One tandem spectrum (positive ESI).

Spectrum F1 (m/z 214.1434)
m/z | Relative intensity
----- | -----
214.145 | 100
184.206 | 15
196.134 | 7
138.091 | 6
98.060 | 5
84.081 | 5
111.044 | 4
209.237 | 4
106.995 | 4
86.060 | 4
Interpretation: Ion formula probably C11H20NO3+. It comes off at 2.7 min.
Ranked candidates for C11H19NO3 [M+H]+: 7-(2-oxopyrrolidin-1-yl)heptanoic acid, O=C(O)CCCCCCN1CCCC1=O, p=0.11 | CC1(C)OC2CN3CCCC(O)C3C2O1, p=0.07 | CN1C2CCC1C1OC(C)(C)OC1(O)C2, p=0.06 | other, p=0.76

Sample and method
MS platform: Q Exactive
Study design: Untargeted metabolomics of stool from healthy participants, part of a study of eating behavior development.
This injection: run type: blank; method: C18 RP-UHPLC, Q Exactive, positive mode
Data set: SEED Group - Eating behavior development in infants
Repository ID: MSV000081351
